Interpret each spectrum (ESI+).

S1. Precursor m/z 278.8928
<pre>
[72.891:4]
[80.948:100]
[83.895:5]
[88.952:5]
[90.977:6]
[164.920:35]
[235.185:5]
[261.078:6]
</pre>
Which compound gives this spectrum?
Likely inorganic or metal-containing ion. Estimated probability 0.80. RT = 17 s

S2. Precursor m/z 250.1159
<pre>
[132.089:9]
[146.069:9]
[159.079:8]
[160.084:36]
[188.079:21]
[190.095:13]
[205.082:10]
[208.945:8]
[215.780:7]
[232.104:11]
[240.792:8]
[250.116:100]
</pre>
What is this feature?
Ion formula probably C14H17O4+. The selected precursor is its M+1 isotope peak. RT = 170 s

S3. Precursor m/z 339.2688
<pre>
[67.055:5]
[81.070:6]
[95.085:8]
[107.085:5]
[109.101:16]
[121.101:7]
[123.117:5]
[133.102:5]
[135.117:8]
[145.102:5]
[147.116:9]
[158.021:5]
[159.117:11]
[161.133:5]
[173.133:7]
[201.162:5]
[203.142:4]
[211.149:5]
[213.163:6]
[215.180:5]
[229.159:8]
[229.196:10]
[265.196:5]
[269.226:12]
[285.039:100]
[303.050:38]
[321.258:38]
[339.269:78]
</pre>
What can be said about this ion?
Neutral losses: H2O to 321.258. By mass alone: 173.133 C13H17+, 159.117 C12H15+, 147.116 C11H15+, 135.117 C10H15+, 133.102 C10H13+, 121.101 C9H13+, 109.101 C8H13+, 107.085 C8H11+, 95.085 C7H11+, 81.070 C6H9+. No formula scored well. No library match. RT = 323 s

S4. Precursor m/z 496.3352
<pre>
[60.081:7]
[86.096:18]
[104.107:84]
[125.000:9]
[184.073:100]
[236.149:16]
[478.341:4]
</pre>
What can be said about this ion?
By mass alone: 104.107 C5H14NO+, 86.096 C5H12N+, 60.081 C3H10N+. Possible markers: 104.107 (choline). No formula scored well. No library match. RT = 376 s

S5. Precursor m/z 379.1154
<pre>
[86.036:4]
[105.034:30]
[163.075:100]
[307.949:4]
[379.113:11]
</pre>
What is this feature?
Ion formula probably C20H20NaO6+. Estimated probability 0.72. RT = 389 s.
Assigned peaks: 105.034 C7H5O+; 163.075 C10H11O2+; 379.113 C20H20NaO6+ (precursor)

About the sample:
Acquired on: Q Exactive
Method: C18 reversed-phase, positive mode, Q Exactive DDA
Run type: pooled QC
Dataset: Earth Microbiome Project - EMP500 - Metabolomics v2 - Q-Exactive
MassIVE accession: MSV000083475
